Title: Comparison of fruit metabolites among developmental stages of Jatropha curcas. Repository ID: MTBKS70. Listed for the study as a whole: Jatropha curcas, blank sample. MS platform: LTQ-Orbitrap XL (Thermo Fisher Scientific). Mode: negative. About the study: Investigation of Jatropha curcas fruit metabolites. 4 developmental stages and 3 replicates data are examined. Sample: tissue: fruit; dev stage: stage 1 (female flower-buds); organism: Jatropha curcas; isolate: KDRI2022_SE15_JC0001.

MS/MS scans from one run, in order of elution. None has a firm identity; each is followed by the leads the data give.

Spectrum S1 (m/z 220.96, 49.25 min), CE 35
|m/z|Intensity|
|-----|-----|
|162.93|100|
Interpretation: Composition C8H5Cl2O3-; not identified further. The selected precursor is its M+2 isotope peak.

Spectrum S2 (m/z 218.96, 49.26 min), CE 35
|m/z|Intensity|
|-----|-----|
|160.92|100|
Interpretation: Composition C8H5Cl2O3-; not identified further. This scan alone may not settle the call.

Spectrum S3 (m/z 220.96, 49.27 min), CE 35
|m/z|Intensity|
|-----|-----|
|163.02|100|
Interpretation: Tentative composition C8H5Cl2O3-. The selected precursor is its M+2 isotope peak.

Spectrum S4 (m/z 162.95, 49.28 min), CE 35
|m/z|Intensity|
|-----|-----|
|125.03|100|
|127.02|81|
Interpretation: Likely inorganic or metal-containing ion. This scan alone may not settle the call. Estimated probability 0.78.

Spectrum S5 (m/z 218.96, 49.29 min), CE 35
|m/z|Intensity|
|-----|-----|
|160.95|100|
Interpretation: [M-H]- of C8H6Cl2O3; best candidate, uncertain: 2,4-Dichlorophenoxyacetic acid, O=C(O)COc1ccc(Cl)cc1Cl.

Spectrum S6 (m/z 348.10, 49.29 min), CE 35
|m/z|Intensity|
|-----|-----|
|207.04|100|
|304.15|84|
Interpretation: Tentatively Ampicillin, CC1(C)SC2C(NC(=O)C(N)c3ccccc3)C(=O)N2C1C(=O)O or a related isomer (C16H19N3O4S, [M-H]-). This scan alone may not settle the call. Estimated probability 0.68.
Candidates for C16H19N3O4S [M-H]-, with the chance of each: Ampicillin, CC1(C)SC2C(NC(=O)C(N)c3ccccc3)C(=O)N2C1C(=O)O (68%); Penicillin T, CC1(C)SC2C(NC(=O)Cc3ccc(N)cc3)C(=O)N2C1C(=O)O (3%); not listed (29%)

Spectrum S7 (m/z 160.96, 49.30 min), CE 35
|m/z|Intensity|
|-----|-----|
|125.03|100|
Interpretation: Tentative composition C6H3Cl2O-. May be an in-source fragment.

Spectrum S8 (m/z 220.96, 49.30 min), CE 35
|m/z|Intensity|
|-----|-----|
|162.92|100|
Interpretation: Tentative composition C8H5Cl2O3-. The selected precursor is its M+2 isotope peak.

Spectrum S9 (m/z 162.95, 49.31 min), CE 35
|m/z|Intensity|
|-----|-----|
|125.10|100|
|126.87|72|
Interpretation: Likely inorganic or metal-containing ion. This scan alone may not settle the call. Estimated probability 0.78.

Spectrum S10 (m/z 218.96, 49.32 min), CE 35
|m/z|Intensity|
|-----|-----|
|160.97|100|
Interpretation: Tentative composition C8H5Cl2O3-.

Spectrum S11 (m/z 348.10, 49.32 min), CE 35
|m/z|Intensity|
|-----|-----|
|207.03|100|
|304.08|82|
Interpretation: Tentatively Ampicillin, CC1(C)SC2C(NC(=O)C(N)c3ccccc3)C(=O)N2C1C(=O)O or a related isomer (C16H19N3O4S, [M-H]-). This scan alone may not settle the call. Estimated probability 0.68.
Candidates for C16H19N3O4S [M-H]-, with the chance of each: Ampicillin, CC1(C)SC2C(NC(=O)C(N)c3ccccc3)C(=O)N2C1C(=O)O (68%); Penicillin T, CC1(C)SC2C(NC(=O)Cc3ccc(N)cc3)C(=O)N2C1C(=O)O (3%); not listed (29%)

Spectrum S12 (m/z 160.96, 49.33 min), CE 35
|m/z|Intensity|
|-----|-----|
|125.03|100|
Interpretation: Tentative composition C6H3Cl2O-. May be an in-source fragment.

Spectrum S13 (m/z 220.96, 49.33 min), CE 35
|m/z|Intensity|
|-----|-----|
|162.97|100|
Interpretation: Tentative composition C8H5Cl2O3-. The selected precursor is its M+2 isotope peak.

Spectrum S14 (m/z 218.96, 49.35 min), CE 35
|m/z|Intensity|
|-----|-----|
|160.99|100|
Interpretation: Tentative composition C8H5Cl2O3-. This scan alone may not settle the call.

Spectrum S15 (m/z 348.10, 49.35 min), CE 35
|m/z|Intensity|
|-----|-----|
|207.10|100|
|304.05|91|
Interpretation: Tentatively Ampicillin, CC1(C)SC2C(NC(=O)C(N)c3ccccc3)C(=O)N2C1C(=O)O or a related isomer (C16H19N3O4S, [M-H]-). This scan alone may not settle the call. Estimated probability 0.68.
Candidates for C16H19N3O4S [M-H]-, with the chance of each: Ampicillin, CC1(C)SC2C(NC(=O)C(N)c3ccccc3)C(=O)N2C1C(=O)O (68%); Penicillin T, CC1(C)SC2C(NC(=O)Cc3ccc(N)cc3)C(=O)N2C1C(=O)O (3%); not listed (29%)

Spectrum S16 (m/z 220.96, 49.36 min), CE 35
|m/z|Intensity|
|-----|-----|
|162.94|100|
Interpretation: [M-H]- of C8H6Cl2O3; best candidate, uncertain: 2,4-Dichlorophenoxyacetic acid, O=C(O)COc1ccc(Cl)cc1Cl. Class: Benzene and substituted derivatives. The selected precursor is its M+2 isotope peak. Estimated probability 0.68.

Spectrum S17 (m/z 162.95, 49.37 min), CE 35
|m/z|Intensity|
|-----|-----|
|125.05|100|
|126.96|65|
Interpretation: Likely inorganic or metal-containing ion. This scan alone may not settle the call. Estimated probability 0.78.

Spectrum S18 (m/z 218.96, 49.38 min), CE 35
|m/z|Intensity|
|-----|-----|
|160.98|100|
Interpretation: Tentative composition C8H5Cl2O3-.

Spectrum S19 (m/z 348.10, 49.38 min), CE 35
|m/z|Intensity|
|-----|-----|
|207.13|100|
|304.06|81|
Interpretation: Tentative composition C16H18N3O4S-. This scan alone may not settle the call.

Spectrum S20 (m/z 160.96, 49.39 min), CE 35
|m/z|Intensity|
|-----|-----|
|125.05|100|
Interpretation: Tentative composition C6H3Cl2O-. May be an in-source fragment.

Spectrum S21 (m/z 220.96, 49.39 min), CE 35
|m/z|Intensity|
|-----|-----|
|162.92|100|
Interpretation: Composition C8H5Cl2O3-; not identified further. The selected precursor is its M+2 isotope peak.

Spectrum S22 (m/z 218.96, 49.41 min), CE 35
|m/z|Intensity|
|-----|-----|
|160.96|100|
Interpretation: Composition C8H5Cl2O3-; not identified further. This scan alone may not settle the call.

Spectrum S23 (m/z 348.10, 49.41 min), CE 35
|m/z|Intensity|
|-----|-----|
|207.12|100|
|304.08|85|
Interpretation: Tentative composition C16H18N3O4S-. This scan alone may not settle the call.

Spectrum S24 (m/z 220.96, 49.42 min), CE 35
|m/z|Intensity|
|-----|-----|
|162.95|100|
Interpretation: Composition C8H5Cl2O3-; not identified further. The selected precursor is its M+2 isotope peak.

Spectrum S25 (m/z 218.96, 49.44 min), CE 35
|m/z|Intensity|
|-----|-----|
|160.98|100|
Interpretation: Tentative composition C8H5Cl2O3-. This scan alone may not settle the call.

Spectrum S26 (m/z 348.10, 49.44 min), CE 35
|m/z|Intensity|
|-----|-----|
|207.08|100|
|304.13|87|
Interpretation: Tentative composition C16H18N3O4S-. This scan alone may not settle the call.

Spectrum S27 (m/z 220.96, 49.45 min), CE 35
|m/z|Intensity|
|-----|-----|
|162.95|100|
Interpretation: Composition C8H5Cl2O3-; not identified further. The selected precursor is its M+2 isotope peak.

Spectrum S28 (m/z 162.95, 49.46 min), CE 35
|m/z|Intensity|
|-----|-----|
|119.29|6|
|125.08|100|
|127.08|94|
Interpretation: Likely inorganic or metal-containing ion. This scan alone may not settle the call. Estimated probability 0.78.

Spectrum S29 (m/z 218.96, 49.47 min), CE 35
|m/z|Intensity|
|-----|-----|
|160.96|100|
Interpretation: [M-H]- of C8H6Cl2O3; best candidate, uncertain: 2,4-Dichlorophenoxyacetic acid, O=C(O)COc1ccc(Cl)cc1Cl.

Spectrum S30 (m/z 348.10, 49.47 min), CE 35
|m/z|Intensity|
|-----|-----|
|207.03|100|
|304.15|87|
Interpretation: Tentatively Ampicillin, CC1(C)SC2C(NC(=O)C(N)c3ccccc3)C(=O)N2C1C(=O)O or a related isomer (C16H19N3O4S, [M-H]-). This scan alone may not settle the call. Estimated probability 0.56.
Candidates for C16H19N3O4S [M-H]-, with the chance of each: Ampicillin, CC1(C)SC2C(NC(=O)C(N)c3ccccc3)C(=O)N2C1C(=O)O (56%); CC1(C)SC2CN(NC(=O)Cc3ccccc3)C(=O)N2C1C(=O)O (6%); Penicillin T, CC1(C)SC2C(NC(=O)Cc3ccc(N)cc3)C(=O)N2C1C(=O)O (6%); cephradine, CC1=C(C(=O)O)N2C(=O)C(NC(=O)C(N)C3=CCC=CC3)C2SC1 (4%); not listed (28%)
